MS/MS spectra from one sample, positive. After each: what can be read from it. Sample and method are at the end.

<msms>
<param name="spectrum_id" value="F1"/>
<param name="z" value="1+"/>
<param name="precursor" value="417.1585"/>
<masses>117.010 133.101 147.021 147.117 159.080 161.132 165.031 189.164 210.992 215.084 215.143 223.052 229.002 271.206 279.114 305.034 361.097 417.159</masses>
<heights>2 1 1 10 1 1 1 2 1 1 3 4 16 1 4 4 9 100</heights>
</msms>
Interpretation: [M+H]+ of C19H30O6P2; best candidate, uncertain: CC(C)(C)c1ccc(OP2OCC3(COP(O)OC3)CO2)c(C(C)(C)C)c1. Retention time: 6.5 min.
Chance of each structure for C19H30O6P2 [M+H]+: CC(C)(C)c1ccc(OP2OCC3(COP(O)OC3)CO2)c(C(C)(C)C)c1 0.58; other 0.42
Peak assignments: 133.101 C10H13+; 147.021 C5H8O3P+; 147.117 C11H15+; 159.080 C11H11O+; 161.132 C12H17+; 189.164 C14H21+; 210.992 C5H9O5P2+; 215.084 C10H16O3P+; 215.143 C15H19O+; 223.052 C11H12O3P+ (C8H19O3P lost); 229.002 C5H11O6P2+ (C14H20 lost); 305.034 C11H15O6P2+ (C8H16 lost); 361.097 C15H23O6P2+ (C4H8 lost); 417.159 C19H31O6P2+ precursor

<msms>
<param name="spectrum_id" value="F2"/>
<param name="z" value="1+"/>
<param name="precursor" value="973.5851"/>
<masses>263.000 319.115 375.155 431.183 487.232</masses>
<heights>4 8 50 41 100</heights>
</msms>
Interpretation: Best ion formula, uncertain: C58H87O8P2+. A better scan would help confirm this. Retention time: 6.2 min.
Chance of each structure for C29H43O4P [2M+H]+: CC(C)(C)c1cc2c(c(C(C)(C)C)c1)OP(=O)(O)Oc1c(cc(C(C)(C)C)cc1C(C)(C)C)C2 0.30; other 0.70

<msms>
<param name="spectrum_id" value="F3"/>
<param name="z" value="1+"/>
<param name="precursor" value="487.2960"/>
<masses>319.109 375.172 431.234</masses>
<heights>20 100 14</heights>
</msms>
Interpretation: [M+H]+ of C29H43O4P; best candidate, uncertain: CC(C)(C)c1cc2c(c(C(C)(C)C)c1)OP(=O)(O)Oc1c(cc(C(C)(C)C)cc1C(C)(C)C)C2. Likely class: Organic phosphoric acids and derivatives. Retention time: 6.2 min.
Chance of each structure for C29H43O4P [M+H]+: CC(C)(C)c1cc2c(c(C(C)(C)C)c1)OP(=O)(O)Oc1c(cc(C(C)(C)C)cc1C(C)(C)C)C2 0.54; CC(C)(C)c1ccc2c(C(C)(C)C)c1Cc1c(C(C)(C)C)ccc(c1C(C)(C)C)OP(=O)(O)O2 0.04; COP1(=O)Oc2c(cc(C(C)(C)C)cc2C(C)(C)C)-c2cc(C(C)(C)C)cc(C(C)(C)C)c2O1 0.04; CC(C)(C)c1cc2c(c(C(C)(C)C)c1)Cc1c(cc(C(C)(C)C)cc1C(C)(C)C)OP(=O)(O)O2 0.04; other 0.34
Peak assignments: 319.109 C17H20O4P+ (C12H24 lost); 375.172 C21H28O4P+ (C8H16 lost); 431.234 C25H36O4P+ (C4H8 lost)

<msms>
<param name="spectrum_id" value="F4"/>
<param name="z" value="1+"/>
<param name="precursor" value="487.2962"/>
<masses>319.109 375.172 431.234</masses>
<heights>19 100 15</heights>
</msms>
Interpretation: [M+H]+ of C29H43O4P; best candidate, uncertain: CC(C)(C)c1cc2c(c(C(C)(C)C)c1)OP(=O)(O)Oc1c(cc(C(C)(C)C)cc1C(C)(C)C)C2. Likely class: Organic phosphoric acids and derivatives. Retention time: 6.3 min.
Chance of each structure for C29H43O4P [M+H]+: CC(C)(C)c1cc2c(c(C(C)(C)C)c1)OP(=O)(O)Oc1c(cc(C(C)(C)C)cc1C(C)(C)C)C2 0.54; CC(C)(C)c1ccc2c(C(C)(C)C)c1Cc1c(C(C)(C)C)ccc(c1C(C)(C)C)OP(=O)(O)O2 0.04; COP1(=O)Oc2c(cc(C(C)(C)C)cc2C(C)(C)C)-c2cc(C(C)(C)C)cc(C(C)(C)C)c2O1 0.04; CC(C)(C)c1cc2c(c(C(C)(C)C)c1)Cc1c(cc(C(C)(C)C)cc1C(C)(C)C)OP(=O)(O)O2 0.04; other 0.34
Peak assignments: 319.109 C17H20O4P+ (C12H24 lost); 375.172 C21H28O4P+ (C8H16 lost); 431.234 C25H36O4P+ (C4H8 lost)

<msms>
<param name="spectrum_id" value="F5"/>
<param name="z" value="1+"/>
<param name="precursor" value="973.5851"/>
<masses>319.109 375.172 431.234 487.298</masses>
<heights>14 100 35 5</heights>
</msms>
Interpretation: Best ion formula, uncertain: C58H87O8P2+. A better scan would help confirm this. Retention time: 6.2 min.
Chance of each structure for C29H43O4P [2M+H]+: CC(C)(C)c1cc2c(c(C(C)(C)C)c1)OP(=O)(O)Oc1c(cc(C(C)(C)C)cc1C(C)(C)C)C2 0.30; other 0.70

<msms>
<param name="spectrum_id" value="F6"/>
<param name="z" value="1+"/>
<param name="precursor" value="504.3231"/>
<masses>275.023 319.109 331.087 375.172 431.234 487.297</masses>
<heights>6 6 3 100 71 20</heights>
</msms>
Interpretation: [M+NH4]+ of C29H43O4P; best candidate, uncertain: CC(C)(C)c1cc2c(c(C(C)(C)C)c1)OP(=O)(O)Oc1c(cc(C(C)(C)C)cc1C(C)(C)C)C2. Retention time: 6.3 min.
Chance of each structure for C29H43O4P [M+NH4]+: CC(C)(C)c1cc2c(c(C(C)(C)C)c1)OP(=O)(O)Oc1c(cc(C(C)(C)C)cc1C(C)(C)C)C2 0.61; other 0.39
Peak assignments: 319.109 C17H20O4P+ (C12H27N lost); 375.172 C21H28O4P+ (C8H19N lost); 431.234 C25H36O4P+ (C4H11N lost); 487.297 C29H44O4P+ (NH3 lost)

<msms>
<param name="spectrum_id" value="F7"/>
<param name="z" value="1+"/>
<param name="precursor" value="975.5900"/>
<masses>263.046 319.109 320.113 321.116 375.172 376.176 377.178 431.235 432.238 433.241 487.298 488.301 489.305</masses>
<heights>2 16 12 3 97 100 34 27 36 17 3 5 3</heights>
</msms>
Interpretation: Best ion formula, uncertain: C58H87O8P2+. The selected precursor is its M+2 isotope peak. Retention time: 6.1 min.

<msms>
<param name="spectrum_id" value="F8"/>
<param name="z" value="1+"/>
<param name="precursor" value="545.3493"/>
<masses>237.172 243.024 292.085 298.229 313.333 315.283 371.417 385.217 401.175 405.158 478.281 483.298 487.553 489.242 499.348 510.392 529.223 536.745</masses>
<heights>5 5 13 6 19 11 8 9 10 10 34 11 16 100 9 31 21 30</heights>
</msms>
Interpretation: Best ion formula, uncertain: C31H50N2O4P+. Another ion of the same compound would help confirm this. Much of the strong signal is not assigned to this ion. Retention time: 6.2 min.

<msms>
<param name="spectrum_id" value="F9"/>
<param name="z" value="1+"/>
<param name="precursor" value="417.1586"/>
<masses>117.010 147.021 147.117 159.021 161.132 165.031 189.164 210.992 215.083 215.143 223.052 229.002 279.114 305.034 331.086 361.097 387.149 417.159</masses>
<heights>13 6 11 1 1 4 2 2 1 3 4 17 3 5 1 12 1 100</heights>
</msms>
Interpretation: [M+H]+ of C19H30O6P2; best candidate, uncertain: CC(C)(C)c1ccc(OP2OCC3(COP(O)OC3)CO2)c(C(C)(C)C)c1. Retention time: 6.3 min.
Chance of each structure for C19H30O6P2 [M+H]+: CC(C)(C)c1ccc(OP2OCC3(COP(O)OC3)CO2)c(C(C)(C)C)c1 0.58; other 0.42
Peak assignments: 147.021 C5H8O3P+; 147.117 C11H15+; 159.021 C6H8O3P+; 161.132 C12H17+; 189.164 C14H21+; 210.992 C5H9O5P2+; 215.083 C10H16O3P+; 215.143 C15H19O+; 223.052 C11H12O3P+ (C8H19O3P lost); 229.002 C5H11O6P2+ (C14H20 lost); 305.034 C11H15O6P2+ (C8H16 lost); 331.086 C14H21O5P2+ (C5H10O lost); 361.097 C15H23O6P2+ (C4H8 lost); 387.149 C18H29O5P2+ (CH2O lost); 417.159 C19H31O6P2+ precursor

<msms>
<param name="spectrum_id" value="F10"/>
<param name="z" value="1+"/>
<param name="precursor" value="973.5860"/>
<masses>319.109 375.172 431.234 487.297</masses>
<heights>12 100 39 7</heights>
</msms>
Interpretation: Best ion formula, uncertain: C58H87O8P2+. Retention time: 6.0 min.
Chance of each structure for C29H43O4P [2M+H]+: CC(C)(C)c1cc2c(c(C(C)(C)C)c1)OP(=O)(O)Oc1c(cc(C(C)(C)C)cc1C(C)(C)C)C2 0.30; other 0.70

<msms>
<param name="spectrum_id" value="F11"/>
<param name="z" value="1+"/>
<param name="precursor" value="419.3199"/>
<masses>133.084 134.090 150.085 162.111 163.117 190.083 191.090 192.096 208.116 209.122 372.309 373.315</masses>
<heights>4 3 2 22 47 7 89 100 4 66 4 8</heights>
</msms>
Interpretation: Candidate ion formulas, none certain: C23H47O4S+ (67% of fragment height). Retention time: 5.8 min.

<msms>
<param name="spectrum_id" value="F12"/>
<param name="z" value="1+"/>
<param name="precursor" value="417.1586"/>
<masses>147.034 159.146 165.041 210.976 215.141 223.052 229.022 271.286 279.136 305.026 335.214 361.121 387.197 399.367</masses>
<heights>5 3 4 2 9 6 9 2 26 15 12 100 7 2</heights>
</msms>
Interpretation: Best ion formula, uncertain: C19H31O6P2+. A better scan would help confirm this. Much of the strong signal is not assigned to this ion. Retention time: 6.3 min.

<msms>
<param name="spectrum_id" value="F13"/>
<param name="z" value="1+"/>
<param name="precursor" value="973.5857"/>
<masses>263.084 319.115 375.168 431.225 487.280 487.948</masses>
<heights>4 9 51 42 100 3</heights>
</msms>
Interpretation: Best ion formula, uncertain: C58H87O8P2+. A better scan would help confirm this. Retention time: 5.8 min.
Chance of each structure for C29H43O4P [2M+H]+: CC(C)(C)c1cc2c(c(C(C)(C)C)c1)OP(=O)(O)Oc1c(cc(C(C)(C)C)cc1C(C)(C)C)C2 0.30; other 0.70
Peak assignments: 319.115 C24H15O+; 375.168 C14H33O7P2+

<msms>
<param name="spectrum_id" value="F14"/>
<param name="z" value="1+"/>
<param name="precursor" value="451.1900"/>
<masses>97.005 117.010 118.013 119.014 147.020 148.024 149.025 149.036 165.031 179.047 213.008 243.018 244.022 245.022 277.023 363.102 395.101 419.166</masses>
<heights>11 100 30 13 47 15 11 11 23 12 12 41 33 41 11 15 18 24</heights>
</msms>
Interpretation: Losses from the precursor: CH4O to 419.166. Candidate ion formulas, none certain: C22H31N2O6S+ (88% of fragment height). Retention time: 6.4 min.

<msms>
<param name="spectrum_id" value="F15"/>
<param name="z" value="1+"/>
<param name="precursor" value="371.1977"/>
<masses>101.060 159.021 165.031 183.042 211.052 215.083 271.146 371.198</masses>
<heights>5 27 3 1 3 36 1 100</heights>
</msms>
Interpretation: Reads as metal adduct ion. Retention time: 6.4 min.

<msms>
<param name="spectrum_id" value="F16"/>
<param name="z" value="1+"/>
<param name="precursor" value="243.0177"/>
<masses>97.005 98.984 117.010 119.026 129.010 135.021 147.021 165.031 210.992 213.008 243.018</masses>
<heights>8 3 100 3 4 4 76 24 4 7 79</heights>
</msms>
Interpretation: Likely calcium adduct ion: CaC9H10NO3Na+. Retention time: 6.4 min.

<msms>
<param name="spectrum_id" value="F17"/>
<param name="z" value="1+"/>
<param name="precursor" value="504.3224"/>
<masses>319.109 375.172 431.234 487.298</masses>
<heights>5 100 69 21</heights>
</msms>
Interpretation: [M+NH4]+ of C29H43O4P; best candidate, uncertain: CC(C)(C)c1cc2c(c(C(C)(C)C)c1)OP(=O)(O)Oc1c(cc(C(C)(C)C)cc1C(C)(C)C)C2. Retention time: 6.1 min.
Chance of each structure for C29H43O4P [M+NH4]+: CC(C)(C)c1cc2c(c(C(C)(C)C)c1)OP(=O)(O)Oc1c(cc(C(C)(C)C)cc1C(C)(C)C)C2 0.62; other 0.38
Peak assignments: 319.109 C17H20O4P+ (C12H27N lost); 375.172 C21H28O4P+ (C8H19N lost); 431.234 C25H36O4P+ (C4H11N lost); 487.298 C29H44O4P+ (NH3 lost)

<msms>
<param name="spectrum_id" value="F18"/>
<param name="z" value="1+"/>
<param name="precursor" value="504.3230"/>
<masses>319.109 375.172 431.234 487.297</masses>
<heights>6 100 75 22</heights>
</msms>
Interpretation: [M+NH4]+ of C29H43O4P; best candidate, uncertain: CC(C)(C)c1cc2c(c(C(C)(C)C)c1)OP(=O)(O)Oc1c(cc(C(C)(C)C)cc1C(C)(C)C)C2. Retention time: 5.7 min.
Chance of each structure for C29H43O4P [M+NH4]+: CC(C)(C)c1cc2c(c(C(C)(C)C)c1)OP(=O)(O)Oc1c(cc(C(C)(C)C)cc1C(C)(C)C)C2 0.62; other 0.38
Peak assignments: 319.109 C17H20O4P+ (C12H27N lost); 375.172 C21H28O4P+ (C8H19N lost); 431.234 C25H36O4P+ (C4H11N lost); 487.297 C29H44O4P+ (NH3 lost)

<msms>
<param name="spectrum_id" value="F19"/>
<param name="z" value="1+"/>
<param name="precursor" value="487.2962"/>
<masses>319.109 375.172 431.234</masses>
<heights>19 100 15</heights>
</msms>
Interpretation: [M+H]+ of C29H43O4P; best candidate, uncertain: CC(C)(C)c1cc2c(c(C(C)(C)C)c1)OP(=O)(O)Oc1c(cc(C(C)(C)C)cc1C(C)(C)C)C2. Likely class: Organic phosphoric acids and derivatives. Retention time: 5.9 min.
Chance of each structure for C29H43O4P [M+H]+: CC(C)(C)c1cc2c(c(C(C)(C)C)c1)OP(=O)(O)Oc1c(cc(C(C)(C)C)cc1C(C)(C)C)C2 0.54; CC(C)(C)c1ccc2c(C(C)(C)C)c1Cc1c(C(C)(C)C)ccc(c1C(C)(C)C)OP(=O)(O)O2 0.04; COP1(=O)Oc2c(cc(C(C)(C)C)cc2C(C)(C)C)-c2cc(C(C)(C)C)cc(C(C)(C)C)c2O1 0.04; CC(C)(C)c1cc2c(c(C(C)(C)C)c1)Cc1c(cc(C(C)(C)C)cc1C(C)(C)C)OP(=O)(O)O2 0.04; other 0.34
Peak assignments: 319.109 C17H20O4P+ (C12H24 lost); 375.172 C21H28O4P+ (C8H16 lost); 431.234 C25H36O4P+ (C4H8 lost)

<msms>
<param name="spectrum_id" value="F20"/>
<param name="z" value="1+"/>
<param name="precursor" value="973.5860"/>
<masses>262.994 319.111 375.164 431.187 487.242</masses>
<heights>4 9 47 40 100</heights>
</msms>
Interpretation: Best ion formula, uncertain: C58H87O8P2+. A better scan would help confirm this. Retention time: 6.0 min.
Chance of each structure for C29H43O4P [2M+H]+: CC(C)(C)c1cc2c(c(C(C)(C)C)c1)OP(=O)(O)Oc1c(cc(C(C)(C)C)cc1C(C)(C)C)C2 0.30; other 0.70

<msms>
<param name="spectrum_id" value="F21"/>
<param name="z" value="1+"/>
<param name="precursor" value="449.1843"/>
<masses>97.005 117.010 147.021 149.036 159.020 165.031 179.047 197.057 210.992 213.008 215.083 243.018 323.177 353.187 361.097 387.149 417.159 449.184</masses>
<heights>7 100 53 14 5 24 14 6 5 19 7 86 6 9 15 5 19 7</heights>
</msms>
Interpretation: Best ion formula, uncertain: C20H35O7P2+. Retention time: 6.4 min.
Peak assignments: 97.005 CH6O3P+; 147.021 C5H8O3P+; 149.036 C5H10O3P+; 159.020 C6H8O3P+; 165.031 C5H10O4P+; 179.047 C6H12O4P+; 210.992 C5H9O5P2+; 213.008 C5H11O5P2+; 215.083 C10H16O3P+; 243.018 C6H13O6P2+; 323.177 C18H28O3P+ (C2H7O4P lost); 353.187 C19H30O4P+ (CH5O3P lost); 361.097 C15H23O6P2+ (C5H12O lost); 387.149 C18H29O5P2+ (C2H6O2 lost); 417.159 C19H31O6P2+ (CH4O lost); 449.184 C20H35O7P2+ precursor

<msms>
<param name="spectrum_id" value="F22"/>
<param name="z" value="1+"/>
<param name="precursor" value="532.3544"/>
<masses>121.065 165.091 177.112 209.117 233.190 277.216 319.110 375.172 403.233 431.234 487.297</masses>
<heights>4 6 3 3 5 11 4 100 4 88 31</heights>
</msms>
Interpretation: Losses from the precursor: C2H7N to 487.297. Candidate ion formulas, none certain: C33H46N3O3+ (100% of fragment height). Retention time: 5.9 min.

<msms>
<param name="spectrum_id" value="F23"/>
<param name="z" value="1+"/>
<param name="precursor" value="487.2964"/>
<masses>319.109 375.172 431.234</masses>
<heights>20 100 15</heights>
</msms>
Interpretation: [M+H]+ of C29H43O4P; best candidate, uncertain: CC(C)(C)c1cc2c(c(C(C)(C)C)c1)OP(=O)(O)Oc1c(cc(C(C)(C)C)cc1C(C)(C)C)C2. Retention time: 5.7 min.
Chance of each structure for C29H43O4P [M+H]+: CC(C)(C)c1cc2c(c(C(C)(C)C)c1)OP(=O)(O)Oc1c(cc(C(C)(C)C)cc1C(C)(C)C)C2 0.54; CC(C)(C)c1ccc2c(C(C)(C)C)c1Cc1c(C(C)(C)C)ccc(c1C(C)(C)C)OP(=O)(O)O2 0.04; COP1(=O)Oc2c(cc(C(C)(C)C)cc2C(C)(C)C)-c2cc(C(C)(C)C)cc(C(C)(C)C)c2O1 0.04; CC(C)(C)c1cc2c(c(C(C)(C)C)c1)Cc1c(cc(C(C)(C)C)cc1C(C)(C)C)OP(=O)(O)O2 0.04; other 0.34
Peak assignments: 319.109 C17H20O4P+ (C12H24 lost); 375.172 C21H28O4P+ (C8H16 lost); 431.234 C25H36O4P+ (C4H8 lost)

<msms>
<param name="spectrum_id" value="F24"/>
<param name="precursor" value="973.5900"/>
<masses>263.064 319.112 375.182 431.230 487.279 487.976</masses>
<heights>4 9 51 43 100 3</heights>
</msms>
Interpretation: Best ion formula, uncertain: C58H87O8P2+. A better scan would help confirm this. Retention time: 5.7 min.
Chance of each structure for C29H43O4P [2M+H]+: CC(C)(C)c1cc2c(c(C(C)(C)C)c1)OP(=O)(O)Oc1c(cc(C(C)(C)C)cc1C(C)(C)C)C2 0.30; other 0.70

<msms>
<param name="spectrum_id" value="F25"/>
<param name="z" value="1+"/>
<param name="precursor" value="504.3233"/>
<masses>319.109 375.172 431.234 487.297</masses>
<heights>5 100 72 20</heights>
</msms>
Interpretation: [M+NH4]+ of C29H43O4P; best candidate, uncertain: CC(C)(C)c1cc2c(c(C(C)(C)C)c1)OP(=O)(O)Oc1c(cc(C(C)(C)C)cc1C(C)(C)C)C2. Retention time: 6.0 min.
Chance of each structure for C29H43O4P [M+NH4]+: CC(C)(C)c1cc2c(c(C(C)(C)C)c1)OP(=O)(O)Oc1c(cc(C(C)(C)C)cc1C(C)(C)C)C2 0.62; other 0.38
Peak assignments: 319.109 C17H20O4P+ (C12H27N lost); 375.172 C21H28O4P+ (C8H19N lost); 431.234 C25H36O4P+ (C4H11N lost); 487.297 C29H44O4P+ (NH3 lost)

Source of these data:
Species: Homo sapiens
MS platform: LTQ Velos ETD
Study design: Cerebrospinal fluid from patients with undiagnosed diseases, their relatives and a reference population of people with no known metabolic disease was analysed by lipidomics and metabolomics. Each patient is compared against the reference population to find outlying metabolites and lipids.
Sample metadata: material: cerebrospinal fluid; clinical group: reference population, no known metabolic disease; method: LC-MS/MS lipidomics, positive mode
Dataset: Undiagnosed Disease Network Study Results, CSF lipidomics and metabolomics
